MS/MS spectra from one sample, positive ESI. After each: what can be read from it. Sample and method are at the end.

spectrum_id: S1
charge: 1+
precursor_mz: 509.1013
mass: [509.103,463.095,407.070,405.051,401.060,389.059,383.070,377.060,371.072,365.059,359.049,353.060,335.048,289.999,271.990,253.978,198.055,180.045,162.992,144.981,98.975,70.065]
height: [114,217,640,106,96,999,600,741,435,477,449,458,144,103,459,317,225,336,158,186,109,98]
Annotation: Neutral losses: CH2O2 to 463.095, C5H8O4 to 377.060. Low-mass fragments fit 70.065 C4H8N+. Retention 2.3 min.

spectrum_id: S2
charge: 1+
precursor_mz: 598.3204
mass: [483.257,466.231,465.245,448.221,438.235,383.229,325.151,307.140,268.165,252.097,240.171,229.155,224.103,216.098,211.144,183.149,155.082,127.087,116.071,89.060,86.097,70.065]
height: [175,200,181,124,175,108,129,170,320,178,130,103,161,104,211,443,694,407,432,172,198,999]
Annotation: Low-mass fragments fit 155.082 C7H11N2O2+, 127.087 C6H11N2O+, 116.071 C5H10NO2+, 89.060 C4H9O2+, 86.097 C5H12N+, 70.065 C4H8N+. Often a marker: 89.060 (polyethylene glycol unit), 86.097 (leucine or isoleucine immonium), 70.065 (proline immonium); isomers are possible. Retention 2.6 min.

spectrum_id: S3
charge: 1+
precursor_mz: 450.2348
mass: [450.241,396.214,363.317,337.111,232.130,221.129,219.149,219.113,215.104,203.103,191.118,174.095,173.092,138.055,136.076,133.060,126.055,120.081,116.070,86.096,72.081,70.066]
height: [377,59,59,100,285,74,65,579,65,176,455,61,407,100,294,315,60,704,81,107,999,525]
ann: [null,"C19H30N3O6+ (C2H2N2 lost)",null,null,"C9H18N3O4+","C12H17N2O2+","C13H19N2O+","C12H15N2O2+",null,"C8H15N2O4+","C11H15N2O+",null,"C7H13N2O3+","C7H8NO2+","C8H10NO+","C4H9N2O3+","C6H8NO2+","C8H10N+","C5H10NO2+","C5H12N+","C4H10N+","C4H8N+"]
Annotation: Likely formula C21H31N5O6 ([M+H]+, ion C21H32N5O6+). Retention 1.9 min.

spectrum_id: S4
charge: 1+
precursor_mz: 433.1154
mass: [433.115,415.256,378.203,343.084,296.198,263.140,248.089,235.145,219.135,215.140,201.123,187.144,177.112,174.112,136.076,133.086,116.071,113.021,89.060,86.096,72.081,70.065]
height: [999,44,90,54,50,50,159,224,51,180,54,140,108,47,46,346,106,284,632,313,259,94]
ann: ["C17H22N4NaO6S+ (precursor)",null,null,"C14H16N4NaO3S+ (C3H6O3 lost)",null,"C14H19N2O3+","C11H15NNaO4+","C13H19N2O2+",null,null,"C9H17N2O3+","C9H19N2O2+","C8H17O4+","C8H16NO3+","C8H10NO+",null,"C5H10NO2+","C3H6NaO3+","C4H9O2+","C5H12N+","C4H10N+","C4H8N+"]
Annotation: Ion formula probably C17H22N4NaO6S+. Another ion of the same compound would help confirm this. Retention 1.8 min.

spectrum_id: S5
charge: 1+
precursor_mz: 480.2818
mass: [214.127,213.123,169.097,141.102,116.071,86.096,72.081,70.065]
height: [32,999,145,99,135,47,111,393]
ann: [null,"C10H17N2O3+","C8H13N2O2+","C7H13N2O+","C5H10NO2+","C5H12N+","C4H10N+","C4H8N+"]
Annotation: Tentatively CC(N)C(=O)N1CCCC1C(=O)NC(C(=O)N1CCCC1C(=O)N1CCCC1C(=O)O)C(C)C or a related isomer (C23H37N5O6, [M+H]+). Likely class: Polypeptides. Retention 1.9 min.
Ranked candidates for C23H37N5O6 [M+H]+: CC(N)C(=O)N1CCCC1C(=O)NC(C(=O)N1CCCC1C(=O)N1CCCC1C(=O)O)C(C)C: 0.34; CC(N)C(=O)NC(C(=O)N1CCCC1C(=O)N1CCCC1C(=O)N1CCCC1C(=O)O)C(C)C (in silico): 0.04; CC(NC(=O)C(NC(=O)C1CCCN1)C(C)C)C(=O)N1CCCC1C(=O)N1CCCC1C(=O)O (in silico): 0.04; CCC(C)C(NC(=O)CN)C(=O)N1CCCC1C(=O)N1CCCC1C(=O)N1CCCC1C(=O)O (in silico): 0.03; not listed: 0.55

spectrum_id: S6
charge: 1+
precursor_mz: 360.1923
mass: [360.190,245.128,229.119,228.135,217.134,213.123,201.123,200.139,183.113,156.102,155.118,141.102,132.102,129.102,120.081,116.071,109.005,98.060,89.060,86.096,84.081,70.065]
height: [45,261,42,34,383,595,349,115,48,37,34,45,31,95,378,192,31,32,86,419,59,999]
ann: ["C19H26N3O4+ (precursor)","C14H17N2O2+","C10H17N2O4+",null,"C13H17N2O+","C10H17N2O3+","C9H17N2O3+","C9H18N3O2+","C9H15N2O2+",null,null,"C7H13N2O+",null,"C6H13N2O+","C8H10N+","C5H10NO2+",null,null,null,"C5H12N+","C5H10N+","C4H8N+"]
Annotation: [M+H]+ of C19H25N3O4; probably Phe-Pro-Pro, NC(Cc1ccccc1)C(=O)N1CCCC1C(=O)N1CCCC1C(=O)O or a near isomer. Likely class: Polypeptides. Retention 2.7 min.
Ranked candidates for C19H25N3O4 [M+H]+: Phe-Pro-Pro, NC(Cc1ccccc1)C(=O)N1CCCC1C(=O)N1CCCC1C(=O)O: 0.75; not listed: 0.25

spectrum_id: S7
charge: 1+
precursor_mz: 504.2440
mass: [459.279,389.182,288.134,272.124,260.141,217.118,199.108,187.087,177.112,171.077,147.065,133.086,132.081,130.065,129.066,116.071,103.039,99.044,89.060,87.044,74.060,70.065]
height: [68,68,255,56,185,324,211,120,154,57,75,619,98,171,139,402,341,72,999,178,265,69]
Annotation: Low-mass fragments fit 171.077 C7H11N2O3+, 147.065 C6H11O4+, 132.081 C9H10N+, 130.065 C9H8N+, 129.066 C5H9N2O2+, 116.071 C5H10NO2+, 103.039 C4H7O3+, 99.044 C5H7O2+, 89.060 C4H9O2+, 87.044 C4H7O2+, 74.060 C3H8NO+, 70.065 C4H8N+. Often a marker: 130.065 (indole methylene), 89.060 (polyethylene glycol unit); isomers are possible. Retention 2.7 min.

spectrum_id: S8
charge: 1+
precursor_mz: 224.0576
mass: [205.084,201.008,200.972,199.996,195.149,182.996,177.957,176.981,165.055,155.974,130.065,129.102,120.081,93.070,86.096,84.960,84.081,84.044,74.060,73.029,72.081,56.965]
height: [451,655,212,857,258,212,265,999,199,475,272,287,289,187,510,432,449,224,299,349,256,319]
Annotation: Low-mass fragments fit 130.065 C9H8N+, 120.081 C8H10N+, 93.070 C7H9+, 86.096 C5H12N+, 84.081 C5H10N+, 84.044 C4H6NO+, 74.060 C3H8NO+, 73.029 C3H5O2+, 72.081 C4H10N+. Often a marker: 130.065 (indole methylene), 120.081 (phenylalanine immonium), 86.096 (leucine or isoleucine immonium); isomers are possible. Retention 1.9 min.

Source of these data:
Organism: Homo sapiens
Acquired on: Q Exactive
Study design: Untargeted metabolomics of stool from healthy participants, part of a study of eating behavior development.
Extract: ethanol-water (9:1)
Method: C18 RP-UHPLC, Q Exactive, positive mode
Clinical group: healthy
Material: stool
Title: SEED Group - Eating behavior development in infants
Keywords: Metabolomics
